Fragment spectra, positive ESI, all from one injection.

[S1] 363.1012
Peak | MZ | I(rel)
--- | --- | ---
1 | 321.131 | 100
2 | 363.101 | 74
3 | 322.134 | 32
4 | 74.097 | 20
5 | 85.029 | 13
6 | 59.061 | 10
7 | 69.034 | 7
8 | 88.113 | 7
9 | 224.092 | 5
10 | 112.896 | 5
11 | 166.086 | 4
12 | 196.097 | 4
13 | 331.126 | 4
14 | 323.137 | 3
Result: Low-mass fragments fit 88.113 C5H14N+, 85.029 C4H5O2+, 74.097 C4H12N+, 59.061 C2H7N2+. tR 45 s.

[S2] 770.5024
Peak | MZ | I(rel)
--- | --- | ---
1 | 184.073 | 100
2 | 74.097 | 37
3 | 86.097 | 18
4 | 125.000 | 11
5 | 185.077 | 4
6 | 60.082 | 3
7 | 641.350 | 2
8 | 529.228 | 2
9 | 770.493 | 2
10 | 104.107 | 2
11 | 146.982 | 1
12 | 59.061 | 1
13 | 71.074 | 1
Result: Tentative composition C41H73NO10P+. tR 452 s.
Assigned peaks: 74.097 C4H12N+; 86.097 C5H12N+; 125.000 C2H6O4P+; 770.493 precursor

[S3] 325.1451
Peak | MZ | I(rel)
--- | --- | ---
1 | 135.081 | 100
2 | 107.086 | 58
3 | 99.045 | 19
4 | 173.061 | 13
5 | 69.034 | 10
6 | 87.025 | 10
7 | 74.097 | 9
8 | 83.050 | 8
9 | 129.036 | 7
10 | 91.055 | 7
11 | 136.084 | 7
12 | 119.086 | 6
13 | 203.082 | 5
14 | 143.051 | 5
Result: Low-mass fragments fit 119.086 C9H11+, 107.086 C8H11+, 91.055 C7H7+, 74.097 C4H12N+. tR 47 s.

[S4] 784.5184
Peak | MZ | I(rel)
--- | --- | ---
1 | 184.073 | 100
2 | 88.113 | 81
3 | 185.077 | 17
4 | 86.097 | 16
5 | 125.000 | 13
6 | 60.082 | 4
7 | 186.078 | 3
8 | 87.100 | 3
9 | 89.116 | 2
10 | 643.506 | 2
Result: Low-mass fragments fit 88.113 C5H14N+, 86.097 C5H12N+. tR 451 s.

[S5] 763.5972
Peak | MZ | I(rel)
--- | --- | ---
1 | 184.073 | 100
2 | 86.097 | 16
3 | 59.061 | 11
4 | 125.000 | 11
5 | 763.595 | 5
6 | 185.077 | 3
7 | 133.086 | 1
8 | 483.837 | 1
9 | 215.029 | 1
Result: Low-mass fragments fit 86.097 C5H12N+, 59.061 C2H7N2+. tR 179 s.

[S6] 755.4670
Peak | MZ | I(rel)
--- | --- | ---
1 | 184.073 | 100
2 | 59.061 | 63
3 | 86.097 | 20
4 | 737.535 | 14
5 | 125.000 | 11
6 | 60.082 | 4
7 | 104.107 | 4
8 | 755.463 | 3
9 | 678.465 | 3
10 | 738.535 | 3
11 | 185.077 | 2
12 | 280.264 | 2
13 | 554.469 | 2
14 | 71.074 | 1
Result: Low-mass fragments fit 86.097 C5H12N+, 59.061 C2H7N2+. tR 452 s.

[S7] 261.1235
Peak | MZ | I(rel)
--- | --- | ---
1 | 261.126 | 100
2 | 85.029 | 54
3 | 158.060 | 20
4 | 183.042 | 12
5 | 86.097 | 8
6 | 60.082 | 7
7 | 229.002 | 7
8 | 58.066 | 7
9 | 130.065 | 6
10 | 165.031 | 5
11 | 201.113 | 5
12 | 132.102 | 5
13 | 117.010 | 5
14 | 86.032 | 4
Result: Tentative composition C14H17N2O3+. A better scan would help confirm this. tR 45 s.
Assigned peaks: 58.066 C3H8N+; 60.082 C3H10N+; 85.029 C4H5O2+; 86.097 C5H12N+; 130.065 C9H8N+; 158.060 C10H8NO+; 165.031 C7H5N2O3+ (C7H12 lost); 261.126 precursor

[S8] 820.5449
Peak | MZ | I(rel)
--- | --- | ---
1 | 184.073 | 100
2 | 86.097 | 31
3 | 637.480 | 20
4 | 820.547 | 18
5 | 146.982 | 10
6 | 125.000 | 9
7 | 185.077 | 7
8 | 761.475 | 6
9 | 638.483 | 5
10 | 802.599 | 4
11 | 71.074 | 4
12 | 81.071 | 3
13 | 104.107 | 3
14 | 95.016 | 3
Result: Tentative composition C44H80NNaO9P+. Likely class: Glycerophospholipids. Another ion of the same compound would help confirm this. tR 217 s.
Assigned peaks: 86.097 C5H12N+; 146.982 C2H5NaO4P+; 761.475 C41H71NaO9P+ (C3H9N lost); 820.547 precursor

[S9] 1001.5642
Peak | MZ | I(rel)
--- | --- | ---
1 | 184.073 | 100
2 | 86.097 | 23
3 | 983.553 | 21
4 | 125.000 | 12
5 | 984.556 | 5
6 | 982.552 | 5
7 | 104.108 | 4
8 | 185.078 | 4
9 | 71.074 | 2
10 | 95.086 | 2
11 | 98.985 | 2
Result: Neutral losses: H2O to 983.553. Low-mass fragments fit 86.097 C5H12N+. tR 462 s.

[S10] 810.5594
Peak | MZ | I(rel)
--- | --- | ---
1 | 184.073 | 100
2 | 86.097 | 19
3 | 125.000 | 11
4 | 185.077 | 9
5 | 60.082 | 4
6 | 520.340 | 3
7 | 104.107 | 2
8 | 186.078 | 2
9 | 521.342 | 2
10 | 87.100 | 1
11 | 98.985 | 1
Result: Tentative composition C45H81NO9P+. tR 484 s.
Assigned peaks: 86.097 C5H12N+; 125.000 C2H6O4P+

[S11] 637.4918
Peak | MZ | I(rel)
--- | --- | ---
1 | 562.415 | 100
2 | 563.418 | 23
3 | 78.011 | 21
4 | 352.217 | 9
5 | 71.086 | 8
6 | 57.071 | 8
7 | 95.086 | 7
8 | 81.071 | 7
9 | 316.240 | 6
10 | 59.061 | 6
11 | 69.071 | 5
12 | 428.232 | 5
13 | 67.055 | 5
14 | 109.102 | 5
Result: Low-mass fragments fit 95.086 C7H11+, 81.071 C6H9+, 71.086 C5H11+, 69.071 C5H9+, 59.061 C2H7N2+, 57.071 C4H9+. Tentative formulas, best first: C40H65N2O4+ (score 0.11, explains 96%). tR 502 s.

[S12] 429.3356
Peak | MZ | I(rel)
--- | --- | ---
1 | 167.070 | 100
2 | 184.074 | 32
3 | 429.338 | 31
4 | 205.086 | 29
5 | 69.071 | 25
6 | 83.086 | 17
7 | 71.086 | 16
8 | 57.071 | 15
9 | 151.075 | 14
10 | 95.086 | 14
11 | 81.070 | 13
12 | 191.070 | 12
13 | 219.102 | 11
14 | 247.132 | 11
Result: Low-mass fragments fit 95.086 C7H11+, 83.086 C6H11+, 81.070 C6H9+, 71.086 C5H11+, 69.071 C5H9+, 57.071 C4H9+. tR 316 s.

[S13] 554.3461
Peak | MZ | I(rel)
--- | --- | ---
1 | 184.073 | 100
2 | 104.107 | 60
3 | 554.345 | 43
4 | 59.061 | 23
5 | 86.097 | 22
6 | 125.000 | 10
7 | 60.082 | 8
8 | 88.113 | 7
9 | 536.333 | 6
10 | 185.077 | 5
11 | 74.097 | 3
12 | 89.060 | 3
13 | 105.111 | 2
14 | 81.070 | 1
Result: A weak lead: PC 18:0;O, C26H52NO9P, [M+H]+. tR 49 s.
Assigned peaks: 60.082 C3H10N+; 86.097 C5H12N+; 88.113 C5H14N+; 104.107 C5H14NO+; 125.000 C2H6O4P+; 536.333 C26H51NO8P+ (H2O lost); 554.345 precursor

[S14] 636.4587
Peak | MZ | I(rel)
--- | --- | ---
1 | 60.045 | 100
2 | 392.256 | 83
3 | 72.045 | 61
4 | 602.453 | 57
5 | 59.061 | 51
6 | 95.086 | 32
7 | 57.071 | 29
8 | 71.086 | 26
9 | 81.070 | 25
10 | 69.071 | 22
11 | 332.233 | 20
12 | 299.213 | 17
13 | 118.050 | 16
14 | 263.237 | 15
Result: Tentative composition C33H67NO8P+. Likely class: Glycerophospholipids. tR 498 s.
Assigned peaks: 57.071 C4H9+; 60.045 C2H6NO+; 69.071 C5H9+; 71.086 C5H11+; 72.045 C3H6NO+; 81.070 C6H9+; 95.086 C7H11+; 118.050 C4H8NO3+; 263.237 C18H31O+; 332.233 C21H32O3+•; 392.256 C19H39NO5P+

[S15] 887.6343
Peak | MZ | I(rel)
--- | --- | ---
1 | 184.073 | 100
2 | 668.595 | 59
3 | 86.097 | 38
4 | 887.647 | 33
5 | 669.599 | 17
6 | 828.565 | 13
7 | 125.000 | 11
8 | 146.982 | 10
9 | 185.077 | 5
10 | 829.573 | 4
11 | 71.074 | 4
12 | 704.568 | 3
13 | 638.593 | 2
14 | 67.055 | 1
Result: Neutral losses: C3H9N to 828.565. Low-mass fragments fit 86.097 C5H12N+. tR 416 s.

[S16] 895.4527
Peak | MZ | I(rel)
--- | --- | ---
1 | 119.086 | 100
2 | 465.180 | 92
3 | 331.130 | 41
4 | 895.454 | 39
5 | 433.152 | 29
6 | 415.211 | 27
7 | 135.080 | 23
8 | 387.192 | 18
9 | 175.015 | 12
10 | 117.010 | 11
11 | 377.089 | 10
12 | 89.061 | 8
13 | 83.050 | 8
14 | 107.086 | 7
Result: Low-mass fragments fit 119.086 C9H11+, 107.086 C8H11+, 89.061 C4H9O2+, 83.050 C5H7O+. tR 52 s.

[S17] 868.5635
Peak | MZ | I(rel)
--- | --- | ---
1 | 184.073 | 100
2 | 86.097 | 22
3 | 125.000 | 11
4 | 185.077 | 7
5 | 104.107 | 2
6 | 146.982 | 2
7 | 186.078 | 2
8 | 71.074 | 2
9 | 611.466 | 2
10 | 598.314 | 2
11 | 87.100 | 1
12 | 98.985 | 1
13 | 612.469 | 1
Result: Tentative composition C45H84NNaO11P+. Another ion of the same compound would help confirm this. tR 252 s.
Assigned peaks: 86.097 C5H12N+

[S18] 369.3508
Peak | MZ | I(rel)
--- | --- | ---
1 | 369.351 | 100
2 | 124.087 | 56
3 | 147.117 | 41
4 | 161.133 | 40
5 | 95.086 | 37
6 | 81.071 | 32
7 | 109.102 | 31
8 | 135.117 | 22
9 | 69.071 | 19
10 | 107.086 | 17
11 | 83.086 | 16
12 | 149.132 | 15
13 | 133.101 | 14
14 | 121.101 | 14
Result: Composition C27H45+; not identified further. Likely class: Steroids and steroid derivatives. tR 499 s.
Assigned peaks: 69.071 C5H9+; 81.071 C6H9+; 83.086 C6H11+; 95.086 C7H11+; 107.086 C8H11+; 109.102 C8H13+; 121.101 C9H13+; 133.101 C10H13+; 135.117 C10H15+; 147.117 C11H15+; 149.132 C11H17+; 161.133 C12H17+; 369.351 precursor
Possible structures (probability): Cholestan-3-One, CC(C)CCCC(C)C1CCC2C3CCC4CC(=O)CCC4(C)C3CCC12C as [M+H-H2O]+, p=18%; 5-beta-cholestan-3-beta,6-beta-diol, CC(C)CCCC(C)C1CCC2C3CC(O)C4CC(O)CCC4(C)C3CCC12C as [M+H-2H2O]+, p=7%; 5beta-cholestane-3alpha,7alpha-diol, CC(C)CCCC(C)C1CCC2C3C(O)CC4CC(O)CCC4(C)C3CCC12C as [M+H-2H2O]+, p=6%; 5alpha-Hydroxycholesterol, CC(C)CCCC(C)C1CCC2C3CCC4(O)CC(O)CCC4(C)C3CCC12C as [M+H-2H2O]+, p=6%; CC(C)CCCC(C)C1CCC2C3CCC4CC(O)CC(O)C4(C)C3CCC12C as [M+H-2H2O]+, p=5%; not listed, p=58%

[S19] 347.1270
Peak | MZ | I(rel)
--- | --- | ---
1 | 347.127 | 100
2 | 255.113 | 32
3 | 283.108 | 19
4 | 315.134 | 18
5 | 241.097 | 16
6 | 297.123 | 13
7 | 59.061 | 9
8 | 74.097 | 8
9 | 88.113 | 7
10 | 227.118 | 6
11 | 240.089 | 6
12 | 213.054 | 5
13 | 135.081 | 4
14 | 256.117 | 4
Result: Low-mass fragments fit 88.113 C5H14N+, 74.097 C4H12N+, 59.061 C2H7N2+. tR 45 s.

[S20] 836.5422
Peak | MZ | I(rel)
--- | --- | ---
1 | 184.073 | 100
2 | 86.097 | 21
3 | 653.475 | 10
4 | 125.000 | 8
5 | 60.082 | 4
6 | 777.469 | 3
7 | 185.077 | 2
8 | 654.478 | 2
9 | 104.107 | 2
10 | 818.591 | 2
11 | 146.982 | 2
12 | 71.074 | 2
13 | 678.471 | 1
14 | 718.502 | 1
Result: Tentative composition C44H80NNaO10P+. Likely class: Glycerophospholipids. A better scan would help confirm this. tR 186 s.
Assigned peaks: 60.082 C3H10N+; 86.097 C5H12N+

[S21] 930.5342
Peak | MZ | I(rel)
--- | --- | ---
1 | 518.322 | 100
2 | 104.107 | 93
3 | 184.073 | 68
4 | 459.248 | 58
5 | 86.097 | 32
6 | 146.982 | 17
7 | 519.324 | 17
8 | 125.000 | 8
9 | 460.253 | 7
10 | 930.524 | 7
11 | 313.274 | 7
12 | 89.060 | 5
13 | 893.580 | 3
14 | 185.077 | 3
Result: Low-mass fragments fit 104.107 C5H14NO+, 89.060 C4H9O2+, 86.097 C5H12N+. Possible markers: 104.107 (choline). tR 99 s.

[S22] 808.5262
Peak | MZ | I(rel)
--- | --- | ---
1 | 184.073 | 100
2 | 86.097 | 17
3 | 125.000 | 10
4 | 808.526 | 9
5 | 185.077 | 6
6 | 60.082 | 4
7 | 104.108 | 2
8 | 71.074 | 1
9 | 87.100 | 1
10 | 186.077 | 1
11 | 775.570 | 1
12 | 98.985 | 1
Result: Tentative composition C48H75NO7P+. Another ion of the same compound would help confirm this. tR 223 s.
Assigned peaks: 60.082 C3H10N+; 86.097 C5H12N+; 125.000 C2H6O4P+; 808.526 precursor

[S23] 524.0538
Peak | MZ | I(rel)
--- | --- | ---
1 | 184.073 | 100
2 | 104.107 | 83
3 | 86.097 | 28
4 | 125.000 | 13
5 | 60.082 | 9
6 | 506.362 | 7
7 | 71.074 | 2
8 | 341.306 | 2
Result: Low-mass fragments fit 104.107 C5H14NO+, 86.097 C5H12N+, 60.082 C3H10N+. Possible markers: 104.107 (choline). tR 135 s.

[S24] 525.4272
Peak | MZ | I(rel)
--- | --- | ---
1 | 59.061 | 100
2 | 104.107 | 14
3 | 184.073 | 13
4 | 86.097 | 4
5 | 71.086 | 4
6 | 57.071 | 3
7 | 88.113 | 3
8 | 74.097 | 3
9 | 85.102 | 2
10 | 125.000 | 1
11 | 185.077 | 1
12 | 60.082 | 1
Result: Low-mass fragments fit 104.107 C5H14NO+, 59.061 C2H7N2+. Tentative formulas, best first: C30H57N2O5+ (score 0.37, explains 93%). tR 182 s.

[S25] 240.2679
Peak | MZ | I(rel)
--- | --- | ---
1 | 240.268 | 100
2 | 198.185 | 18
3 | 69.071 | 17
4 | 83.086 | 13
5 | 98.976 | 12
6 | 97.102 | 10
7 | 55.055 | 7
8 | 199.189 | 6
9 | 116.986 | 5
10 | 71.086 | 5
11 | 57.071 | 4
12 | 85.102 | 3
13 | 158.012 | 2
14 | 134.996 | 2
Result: Composition C16H34N+; not identified further. tR 305 s.
Assigned peaks: 55.055 C4H7+; 57.071 C4H9+; 69.071 C5H9+; 71.086 C5H11+; 83.086 C6H11+; 85.102 C6H13+; 97.102 C7H13+; 240.268 precursor

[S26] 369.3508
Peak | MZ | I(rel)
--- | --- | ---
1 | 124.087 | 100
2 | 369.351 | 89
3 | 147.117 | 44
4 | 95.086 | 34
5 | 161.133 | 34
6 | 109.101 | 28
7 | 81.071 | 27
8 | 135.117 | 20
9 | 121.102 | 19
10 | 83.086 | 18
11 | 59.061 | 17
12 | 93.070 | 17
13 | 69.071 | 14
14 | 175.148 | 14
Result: Composition C27H45+; not identified further. Likely class: Steroids and steroid derivatives. tR 396 s.
Assigned peaks: 69.071 C5H9+; 81.071 C6H9+; 83.086 C6H11+; 93.070 C7H9+; 95.086 C7H11+; 109.101 C8H13+; 121.102 C9H13+; 135.117 C10H15+; 147.117 C11H15+; 161.133 C12H17+; 175.148 C13H19+; 369.351 precursor

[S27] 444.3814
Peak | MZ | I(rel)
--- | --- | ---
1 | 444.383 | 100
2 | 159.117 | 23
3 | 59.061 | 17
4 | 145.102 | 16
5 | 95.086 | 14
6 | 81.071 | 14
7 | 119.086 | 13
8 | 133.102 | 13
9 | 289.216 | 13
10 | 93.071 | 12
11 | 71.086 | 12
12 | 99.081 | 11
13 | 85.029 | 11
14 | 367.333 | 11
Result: Tentative composition C29H50NO2+. tR 95 s.
Assigned peaks: 71.086 C5H11+; 81.071 C6H9+; 85.029 C4H5O2+; 93.071 C7H9+; 95.086 C7H11+; 99.081 C6H11O+; 119.086 C9H11+; 133.102 C10H13+; 145.102 C11H13+; 159.117 C12H15+; 289.216 C19H29O2+; 444.383 precursor
Possible structures for C29H46O2 [M+NH4]+ (probability): CC(=O)OC1CCC2(C)C(=CC=C3C2CCC2(C)C3CCC2C(C)CCCC(C)C)C1, p=5%; CC(=O)OC1CCC2(C)C(CC=C3C4=CCC(C(C)CCCC(C)C)C4(C)CCC32)C1, p=5%; not listed, p=90%

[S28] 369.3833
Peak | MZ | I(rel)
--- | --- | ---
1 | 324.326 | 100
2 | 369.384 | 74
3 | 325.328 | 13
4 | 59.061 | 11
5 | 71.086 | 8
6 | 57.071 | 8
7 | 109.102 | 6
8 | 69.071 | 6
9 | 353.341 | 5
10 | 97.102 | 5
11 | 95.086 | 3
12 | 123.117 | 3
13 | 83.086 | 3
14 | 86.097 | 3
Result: Likely Stearamidopropyl dimethylamine, CCCCCCCCCCCCCCCCCC(=O)NCCCN(C)C or a close isomer (C23H48N2O, [M+H]+). Likely class: Fatty Acyls. tR 137 s.
Assigned peaks: 57.071 C4H9+; 59.061 C2H7N2+; 69.071 C5H9+; 71.086 C5H11+; 97.102 C7H13+; 109.102 C8H13+; 324.326 C21H42NO+ (C2H7N lost); 369.384 precursor
Possible structures for C23H48N2O [M+H]+ (probability): Stearamidopropyl dimethylamine, CCCCCCCCCCCCCCCCCC(=O)NCCCN(C)C, p=74%; N-[3-(dimethylamino)propyl]-16-methylheptadecanamide, CC(C)CCCCCCCCCCCCCCC(=O)NCCCN(C)C, p=3%; not listed, p=23%

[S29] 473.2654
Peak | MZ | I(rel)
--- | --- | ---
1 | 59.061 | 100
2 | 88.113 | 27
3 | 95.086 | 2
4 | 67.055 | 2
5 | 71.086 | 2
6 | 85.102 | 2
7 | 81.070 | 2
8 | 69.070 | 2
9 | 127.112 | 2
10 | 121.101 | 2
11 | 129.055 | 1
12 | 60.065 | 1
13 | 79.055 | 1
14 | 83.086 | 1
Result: Low-mass fragments fit 88.113 C5H14N+, 59.061 C2H7N2+. Tentative formulas, best first: C26H37N2O6+ (score 0.11, explains 81%). tR 101 s.

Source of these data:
Species: Homo sapiens
Extract: chloroform/methanol (2:1)
Material: plasma
Dataset: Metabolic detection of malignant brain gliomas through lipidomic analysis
Tags: Malignant brain gliomas, Lipidomics
